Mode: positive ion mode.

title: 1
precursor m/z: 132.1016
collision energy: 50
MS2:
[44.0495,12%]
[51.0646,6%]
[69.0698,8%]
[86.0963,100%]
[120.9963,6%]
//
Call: Ion C6H14NO2+, likely [M+H]+ of C6H13NO2; structure open. Likely class: Carboxylic acids and derivatives. Estimated probability 0.75. tR 10.1 min.
Ranked candidates for C6H13NO2 [M+H]+: 0.26 Leucine, CC(C)CC(N)C(=O)O; 0.74 none of these
Peak assignments: 44.0495: C2H6N+ (C4H8O2 lost); 69.0698: C5H9+ (CH5NO2 lost); 86.0963: C5H12N+ (CH2O2 lost)

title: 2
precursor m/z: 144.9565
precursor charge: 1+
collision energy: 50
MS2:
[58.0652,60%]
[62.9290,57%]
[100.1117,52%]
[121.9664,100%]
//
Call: Likely inorganic or metal-containing ion. Estimated probability 0.80. tR 10.1 min.

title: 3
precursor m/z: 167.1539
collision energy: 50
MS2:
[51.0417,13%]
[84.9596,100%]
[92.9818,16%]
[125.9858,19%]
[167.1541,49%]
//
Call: Tentative composition C10H19N2+. A better scan would help confirm this. Some main peaks are unassigned, so the spectrum may be mixed. The spectrum may be mixed. tR 10.1 min.

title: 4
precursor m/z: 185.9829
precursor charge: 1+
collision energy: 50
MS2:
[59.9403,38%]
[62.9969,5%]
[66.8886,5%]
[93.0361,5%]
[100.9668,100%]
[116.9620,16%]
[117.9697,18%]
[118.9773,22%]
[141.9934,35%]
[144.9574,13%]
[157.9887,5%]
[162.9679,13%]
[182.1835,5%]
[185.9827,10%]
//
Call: Likely inorganic or metal-containing ion. Estimated probability 0.80. tR 10.0 min.

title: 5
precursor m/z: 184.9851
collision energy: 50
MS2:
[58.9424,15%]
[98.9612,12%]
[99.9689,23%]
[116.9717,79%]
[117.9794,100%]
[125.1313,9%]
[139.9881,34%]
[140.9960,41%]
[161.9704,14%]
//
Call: Likely inorganic or metal-containing ion. Estimated probability 0.80. tR 10.0 min.

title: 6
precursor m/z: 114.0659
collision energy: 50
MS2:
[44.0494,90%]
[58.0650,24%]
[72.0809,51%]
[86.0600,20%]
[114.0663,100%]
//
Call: Ion C4H8N3O+, likely [M+H]+ of C4H7N3O; structure open. Estimated probability 0.74. The spectrum may be mixed. tR 10.0 min.
Peak assignments: 44.0494: C2H6N+ (C2H2N2O lost); 58.0650: C3H8N+ (CN2O lost); 114.0663: precursor

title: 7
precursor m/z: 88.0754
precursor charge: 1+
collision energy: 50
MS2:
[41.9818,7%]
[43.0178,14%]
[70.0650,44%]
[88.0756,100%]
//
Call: Ion C4H10NO+, likely [M+H]+ of C4H9NO; structure open. Estimated probability 0.75. tR 10.1 min.
Ranked candidates for C4H9NO [M+H]+: 0.18 2-(1-Aziridinyl)ethanol, OCCN1CC1; 0.82 none of these
Peak assignments: 43.0178: C2H3O+ (C2H7N lost); 70.0650: C4H8N+ (H2O lost); 88.0756: precursor

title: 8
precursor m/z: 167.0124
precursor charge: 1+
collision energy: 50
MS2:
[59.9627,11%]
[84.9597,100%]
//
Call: Likely inorganic or metal-containing ion. A better scan would help confirm this. Estimated probability 0.78. tR 10.0 min.

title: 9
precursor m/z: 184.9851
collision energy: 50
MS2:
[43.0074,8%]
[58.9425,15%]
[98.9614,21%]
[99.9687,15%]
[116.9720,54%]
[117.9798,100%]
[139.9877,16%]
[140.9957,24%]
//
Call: Likely inorganic or metal-containing ion. Estimated probability 0.80. tR 10.1 min.

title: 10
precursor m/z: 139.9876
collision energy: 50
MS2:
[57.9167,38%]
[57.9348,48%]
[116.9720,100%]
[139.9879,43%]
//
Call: Likely inorganic or metal-containing ion. A better scan would help confirm this. Estimated probability 0.78. tR 10.1 min.

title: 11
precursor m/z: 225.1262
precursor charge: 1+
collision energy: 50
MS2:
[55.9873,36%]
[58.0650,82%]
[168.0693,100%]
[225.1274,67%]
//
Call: Tentative composition C8H21N2O3S+. Estimated probability 0.53. tR 10.0 min.
Ranked candidates for C8H20N2O3S [M+H]+: 0.30 3-[3-aminopropyl(dimethyl)azaniumyl]propane-1-sulfonate, C[N+](C)(CCCN)CCCS(=O)(=O)[O-]; 0.70 none of these
Peak assignments: 58.0650: C3H8N+; 168.0693: C5H14NO3S+ (C3H7N lost); 225.1274: precursor

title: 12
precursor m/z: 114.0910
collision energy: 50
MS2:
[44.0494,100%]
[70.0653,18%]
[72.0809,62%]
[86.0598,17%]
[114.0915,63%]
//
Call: Ion C6H12NO+, likely [M+H]+ of C6H11NO; structure open. Estimated probability 0.89. The spectrum may be mixed. tR 10.1 min.
Peak assignments: 44.0494: C2H6N+ (C4H6O lost); 70.0653: C4H8N+ (C2H4O lost); 72.0809: C4H10N+ (C2H2O lost); 86.0598: C4H8NO+ (C2H4 lost); 114.0915: precursor

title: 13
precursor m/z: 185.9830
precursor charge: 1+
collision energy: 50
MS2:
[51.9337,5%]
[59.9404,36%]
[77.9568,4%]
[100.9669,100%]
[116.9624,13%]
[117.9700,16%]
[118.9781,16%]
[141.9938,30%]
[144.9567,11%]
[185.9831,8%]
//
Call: Likely inorganic or metal-containing ion. Estimated probability 0.80. tR 10.1 min.

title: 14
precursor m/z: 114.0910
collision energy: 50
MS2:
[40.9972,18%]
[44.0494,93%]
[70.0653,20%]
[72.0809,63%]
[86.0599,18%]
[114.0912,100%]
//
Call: Ion C6H12NO+, likely [M+H]+ of C6H11NO; structure open. Estimated probability 0.88. The spectrum may be mixed. tR 10.0 min.
Peak assignments: 44.0494: C2H6N+ (C4H6O lost); 70.0653: C4H8N+ (C2H4O lost); 72.0809: C4H10N+ (C2H2O lost); 86.0599: C4H8NO+ (C2H4 lost); 114.0912: precursor

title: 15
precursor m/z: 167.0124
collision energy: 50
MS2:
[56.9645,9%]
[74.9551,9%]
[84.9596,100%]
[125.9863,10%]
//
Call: Likely inorganic or metal-containing ion. Estimated probability 0.65. tR 10.1 min.

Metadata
Mass spectrometer: Thermo Orbitrap Exploris 240
Sample metadata: run type: blank
Title: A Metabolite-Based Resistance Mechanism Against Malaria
